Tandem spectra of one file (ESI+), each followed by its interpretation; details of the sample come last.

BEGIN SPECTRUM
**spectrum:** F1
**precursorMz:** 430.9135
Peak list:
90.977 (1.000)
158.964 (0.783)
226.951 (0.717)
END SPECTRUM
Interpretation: Likely salt cluster ion: C6H6O12Na7+. (p = 0.84). RT 638 s.

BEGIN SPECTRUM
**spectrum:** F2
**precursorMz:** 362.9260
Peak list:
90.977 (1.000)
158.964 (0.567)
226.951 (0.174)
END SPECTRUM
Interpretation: Likely salt cluster ion: C5H5O10Na6+. (p = 0.94). RT 638 s.

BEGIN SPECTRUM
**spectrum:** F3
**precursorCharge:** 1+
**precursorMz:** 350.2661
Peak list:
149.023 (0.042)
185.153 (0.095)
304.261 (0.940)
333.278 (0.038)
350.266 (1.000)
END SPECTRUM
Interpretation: Ion formula C19H37NNaO3+; adduct and structure open. Another ion of the same compound would help confirm this. RT 641 s.

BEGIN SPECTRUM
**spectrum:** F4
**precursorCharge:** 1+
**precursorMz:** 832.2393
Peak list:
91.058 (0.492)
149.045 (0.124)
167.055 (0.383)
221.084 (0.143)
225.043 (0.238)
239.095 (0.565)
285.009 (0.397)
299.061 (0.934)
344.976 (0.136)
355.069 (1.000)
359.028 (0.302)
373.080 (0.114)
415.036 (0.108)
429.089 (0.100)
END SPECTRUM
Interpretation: Reads as siloxane background ion. (p = 0.95). RT 641 s.

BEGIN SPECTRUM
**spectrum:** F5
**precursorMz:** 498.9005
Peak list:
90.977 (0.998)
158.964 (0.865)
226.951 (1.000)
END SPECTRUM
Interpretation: Likely salt cluster ion: C7H3O10F6Na6+. (p = 0.96). RT 641 s.

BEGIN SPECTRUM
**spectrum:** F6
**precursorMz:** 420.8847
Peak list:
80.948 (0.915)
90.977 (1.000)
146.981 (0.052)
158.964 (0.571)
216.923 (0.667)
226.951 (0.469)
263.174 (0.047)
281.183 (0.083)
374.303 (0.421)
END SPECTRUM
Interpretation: Reads as inorganic or metal-containing ion. (p = 0.80). RT 643 s.

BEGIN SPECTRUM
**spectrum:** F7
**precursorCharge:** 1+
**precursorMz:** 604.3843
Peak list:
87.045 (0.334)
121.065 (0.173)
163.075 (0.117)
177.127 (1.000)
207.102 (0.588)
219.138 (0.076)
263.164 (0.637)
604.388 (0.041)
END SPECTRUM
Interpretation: Likely Cc1cc(CCC(=O)OCCOCCOCCOC(=O)CCc2cc(C)c(O)c(C(C)(C)C)c2)cc(C(C)(C)C)c1O (C34H50O8, [M+NH4]+). (p = 0.85). RT 643 s.
Candidates for C34H50O8 [M+NH4]+, with the chance of each: Cc1cc(CCC(=O)OCCOCCOCCOC(=O)CCc2cc(C)c(O)c(C(C)(C)C)c2)cc(C(C)(C)C)c1O (85%); other (15%)
Annotated peaks: 604.388 C34H54NO8+ precursor; 263.164 C16H23O3+ from *CCOC(=O)CCc1cc(C)c(O)c(C(C)(C)C)c1; 219.138 C14H19O2+ from *C(=O)CCc1cc(C)c(O)c(C(C)(C)C)c1; 207.102 C12H15O3+; 177.127 C12H17O+ from *Cc1cc(C)c(O)c(C(C)(C)C)c1; 163.075 C10H11O2+; 121.065 C8H9O+; 87.045 C4H7O2+

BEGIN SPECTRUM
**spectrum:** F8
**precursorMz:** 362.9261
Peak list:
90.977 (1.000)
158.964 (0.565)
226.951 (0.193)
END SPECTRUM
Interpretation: Reads as inorganic or metal-containing ion. (p = 0.80). RT 644 s.

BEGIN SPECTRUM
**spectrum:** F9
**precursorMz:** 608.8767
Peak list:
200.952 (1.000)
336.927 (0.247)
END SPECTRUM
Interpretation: Reads as inorganic or metal-containing ion. (p = 0.80). RT 644 s.

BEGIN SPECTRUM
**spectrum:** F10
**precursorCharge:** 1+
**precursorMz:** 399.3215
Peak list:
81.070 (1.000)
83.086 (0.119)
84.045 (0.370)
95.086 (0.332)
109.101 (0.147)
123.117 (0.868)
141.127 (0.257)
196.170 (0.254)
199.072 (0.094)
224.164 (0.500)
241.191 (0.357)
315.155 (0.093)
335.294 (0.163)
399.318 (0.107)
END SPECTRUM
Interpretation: Best ion formula, uncertain: C22H43N2O4+. (p = 0.72). RT 645 s.
Annotated peaks: 399.318 C22H43N2O4+ precursor; 241.191 C13H25N2O2+ (C9H18O2 lost); 224.164 C13H22NO2+ (C9H21NO2 lost); 196.170 C12H22NO+; 141.127 C9H17O+; 123.117 C9H15+; 109.101 C8H13+; 95.086 C7H11+; 84.045 C4H6NO+; 83.086 C6H11+; 81.070 C6H9+

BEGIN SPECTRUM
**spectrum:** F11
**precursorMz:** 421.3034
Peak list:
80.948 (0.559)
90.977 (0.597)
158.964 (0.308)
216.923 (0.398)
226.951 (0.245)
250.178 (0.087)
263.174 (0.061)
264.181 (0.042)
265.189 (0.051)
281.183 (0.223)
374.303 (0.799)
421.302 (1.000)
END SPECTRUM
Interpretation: Best ion formula, uncertain: C22H42N2NaO4+. Another ion of the same compound would help confirm this. Some main peaks are unassigned, so the spectrum may be mixed. RT 645 s.

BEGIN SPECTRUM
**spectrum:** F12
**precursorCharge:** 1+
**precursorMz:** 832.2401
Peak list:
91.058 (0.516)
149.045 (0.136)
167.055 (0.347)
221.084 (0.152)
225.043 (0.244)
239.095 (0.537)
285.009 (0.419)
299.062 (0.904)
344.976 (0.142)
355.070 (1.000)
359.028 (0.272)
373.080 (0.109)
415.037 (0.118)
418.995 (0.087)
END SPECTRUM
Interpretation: Reads as siloxane background ion. (p = 0.95). RT 647 s.

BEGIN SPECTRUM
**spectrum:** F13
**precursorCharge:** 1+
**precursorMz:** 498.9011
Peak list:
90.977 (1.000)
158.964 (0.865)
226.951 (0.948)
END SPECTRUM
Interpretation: Likely salt cluster ion: C7H3O10F6Na6+. (p = 0.96). RT 648 s.

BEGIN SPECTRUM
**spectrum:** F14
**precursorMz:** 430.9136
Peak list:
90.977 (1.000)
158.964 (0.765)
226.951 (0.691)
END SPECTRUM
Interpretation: Likely salt cluster ion: C6H6O12Na7+. (p = 0.84). RT 650 s.

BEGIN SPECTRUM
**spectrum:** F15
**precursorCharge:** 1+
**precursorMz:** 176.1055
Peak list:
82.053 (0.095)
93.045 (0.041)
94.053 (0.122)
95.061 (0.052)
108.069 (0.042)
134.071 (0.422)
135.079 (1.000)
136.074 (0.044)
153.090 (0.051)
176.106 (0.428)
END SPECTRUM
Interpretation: Formula: undetermined. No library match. RT 653 s.

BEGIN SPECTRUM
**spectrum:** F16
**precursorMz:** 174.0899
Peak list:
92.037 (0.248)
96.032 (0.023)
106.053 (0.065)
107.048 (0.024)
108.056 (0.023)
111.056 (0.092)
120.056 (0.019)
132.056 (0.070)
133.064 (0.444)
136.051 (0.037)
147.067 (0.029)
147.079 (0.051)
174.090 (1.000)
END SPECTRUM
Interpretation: Losses from the precursor: HCN to 147.079. Formula: undetermined. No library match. RT 653 s.

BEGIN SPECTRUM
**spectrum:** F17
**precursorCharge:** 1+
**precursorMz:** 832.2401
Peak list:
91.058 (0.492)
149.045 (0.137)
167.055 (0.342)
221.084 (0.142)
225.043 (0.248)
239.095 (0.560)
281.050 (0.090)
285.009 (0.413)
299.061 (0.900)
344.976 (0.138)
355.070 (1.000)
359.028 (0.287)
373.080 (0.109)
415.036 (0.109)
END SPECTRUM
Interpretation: Reads as siloxane background ion. (p = 0.95). RT 654 s.

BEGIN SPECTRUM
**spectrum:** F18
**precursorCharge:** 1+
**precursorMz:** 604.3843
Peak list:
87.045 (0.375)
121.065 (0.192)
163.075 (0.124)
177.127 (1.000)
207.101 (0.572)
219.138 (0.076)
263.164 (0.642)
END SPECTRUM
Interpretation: Likely Cc1cc(CCC(=O)OCCOCCOCCOC(=O)CCc2cc(C)c(O)c(C(C)(C)C)c2)cc(C(C)(C)C)c1O (C34H50O8, [M+NH4]+). Class: Benzene and substituted derivatives. (p = 0.85). RT 654 s.
Candidates for C34H50O8 [M+NH4]+, with the chance of each: Cc1cc(CCC(=O)OCCOCCOCCOC(=O)CCc2cc(C)c(O)c(C(C)(C)C)c2)cc(C(C)(C)C)c1O (85%); other (15%)
Annotated peaks: 263.164 C16H23O3+ from *CCOC(=O)CCc1cc(C)c(O)c(C(C)(C)C)c1; 219.138 C14H19O2+ from *C(=O)CCc1cc(C)c(O)c(C(C)(C)C)c1; 207.101 C12H15O3+; 177.127 C12H17O+ from *Cc1cc(C)c(O)c(C(C)(C)C)c1; 163.075 C10H11O2+; 121.065 C8H9O+; 87.045 C4H7O2+

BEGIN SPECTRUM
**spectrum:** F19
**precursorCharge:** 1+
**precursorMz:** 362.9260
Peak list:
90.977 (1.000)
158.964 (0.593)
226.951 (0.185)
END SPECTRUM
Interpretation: Reads as inorganic or metal-containing ion. (p = 0.80). RT 656 s.

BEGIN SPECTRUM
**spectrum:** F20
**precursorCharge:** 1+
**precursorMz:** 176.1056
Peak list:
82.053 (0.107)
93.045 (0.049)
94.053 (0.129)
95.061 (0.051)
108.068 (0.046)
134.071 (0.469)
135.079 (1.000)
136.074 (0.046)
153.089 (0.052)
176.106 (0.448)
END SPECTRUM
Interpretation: Formula: undetermined. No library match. RT 658 s.

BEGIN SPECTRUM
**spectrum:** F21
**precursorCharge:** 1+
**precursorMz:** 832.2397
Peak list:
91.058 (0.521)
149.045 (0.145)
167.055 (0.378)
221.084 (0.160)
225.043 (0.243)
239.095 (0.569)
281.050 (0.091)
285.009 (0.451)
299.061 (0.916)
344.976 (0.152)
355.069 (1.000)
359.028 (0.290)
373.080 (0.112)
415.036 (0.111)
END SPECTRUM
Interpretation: Reads as siloxane background ion. (p = 0.95). RT 660 s.

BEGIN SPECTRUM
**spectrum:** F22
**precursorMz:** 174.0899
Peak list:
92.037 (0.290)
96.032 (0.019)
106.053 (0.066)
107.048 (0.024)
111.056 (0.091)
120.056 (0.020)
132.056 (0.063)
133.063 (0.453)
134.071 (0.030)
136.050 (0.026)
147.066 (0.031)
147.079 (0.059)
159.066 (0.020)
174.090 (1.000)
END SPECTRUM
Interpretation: Losses from the precursor: HCN to 147.079. Formula: undetermined. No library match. RT 660 s.

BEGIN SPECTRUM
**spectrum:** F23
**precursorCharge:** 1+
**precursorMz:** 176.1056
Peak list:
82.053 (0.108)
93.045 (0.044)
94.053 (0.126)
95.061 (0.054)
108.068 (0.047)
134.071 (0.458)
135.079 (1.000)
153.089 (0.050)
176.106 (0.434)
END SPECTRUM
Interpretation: Formula: undetermined. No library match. RT 664 s.

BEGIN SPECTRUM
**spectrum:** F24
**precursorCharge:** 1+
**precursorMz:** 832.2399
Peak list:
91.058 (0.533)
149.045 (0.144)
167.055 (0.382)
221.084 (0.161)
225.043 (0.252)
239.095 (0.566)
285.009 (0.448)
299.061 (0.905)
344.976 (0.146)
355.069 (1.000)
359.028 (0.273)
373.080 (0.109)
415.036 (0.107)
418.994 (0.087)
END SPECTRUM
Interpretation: Reads as siloxane background ion. (p = 0.95). RT 666 s.

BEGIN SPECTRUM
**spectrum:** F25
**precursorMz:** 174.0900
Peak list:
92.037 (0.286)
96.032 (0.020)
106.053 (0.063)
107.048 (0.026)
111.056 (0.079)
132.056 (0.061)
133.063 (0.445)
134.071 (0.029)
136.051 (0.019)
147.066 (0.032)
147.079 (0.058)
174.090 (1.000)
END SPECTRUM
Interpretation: Losses from the precursor: HCN to 147.079. Formula: undetermined. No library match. RT 666 s.

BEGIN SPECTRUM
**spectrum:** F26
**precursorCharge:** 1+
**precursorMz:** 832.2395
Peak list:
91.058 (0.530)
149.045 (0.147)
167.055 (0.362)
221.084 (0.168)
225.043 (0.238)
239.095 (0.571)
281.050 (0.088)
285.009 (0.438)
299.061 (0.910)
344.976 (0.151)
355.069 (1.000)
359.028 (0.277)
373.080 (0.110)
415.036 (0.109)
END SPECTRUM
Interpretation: Reads as siloxane background ion. (p = 0.95). RT 672 s.

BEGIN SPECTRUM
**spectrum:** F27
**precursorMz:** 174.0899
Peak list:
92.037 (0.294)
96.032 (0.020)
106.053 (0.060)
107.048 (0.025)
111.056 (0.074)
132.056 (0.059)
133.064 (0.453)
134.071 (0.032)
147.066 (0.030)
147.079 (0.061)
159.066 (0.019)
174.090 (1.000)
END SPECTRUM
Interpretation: Losses from the precursor: HCN to 147.079. Formula: undetermined. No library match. RT 672 s.

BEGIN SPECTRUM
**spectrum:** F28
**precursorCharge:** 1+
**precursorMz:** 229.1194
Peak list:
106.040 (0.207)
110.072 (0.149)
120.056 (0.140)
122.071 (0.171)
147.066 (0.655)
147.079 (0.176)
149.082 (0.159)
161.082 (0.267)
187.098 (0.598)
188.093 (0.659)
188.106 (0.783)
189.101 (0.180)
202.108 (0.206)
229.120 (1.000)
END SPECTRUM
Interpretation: Best ion formula, uncertain: C11H13N6+. (p = 0.57). RT 675 s.
Annotated peaks: 229.120 C11H13N6+ precursor; 202.108 C10H12N5+ (HCN lost); 188.106 C10H12N4+•; 187.098 C10H11N4+ (CH2N2 lost); 161.082 C8H9N4+ (C3H4N2 lost); 149.082 C7H9N4+ (C4H4N2 lost); 147.079 C8H9N3+•; 147.066 C7H7N4+ (C4H6N2 lost); 122.071 C6H8N3+ (C5H5N3 lost); 120.056 C6H6N3+ (C5H7N3 lost); 110.072 C5H8N3+ (C6H5N3 lost); 106.040 C5H4N3+ (C6H9N3 lost)

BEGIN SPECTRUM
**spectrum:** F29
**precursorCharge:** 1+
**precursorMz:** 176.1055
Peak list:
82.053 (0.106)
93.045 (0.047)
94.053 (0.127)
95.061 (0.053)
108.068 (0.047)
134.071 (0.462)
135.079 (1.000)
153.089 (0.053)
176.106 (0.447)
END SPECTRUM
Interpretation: Formula: undetermined. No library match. RT 677 s.

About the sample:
Instrument: Q Exactive
Material: standard kainic acid
Method: Q Exactive, positive mode, top5 DDA
Run type: standard
Data set: Pseudonitzschia Cell Extracts 191228
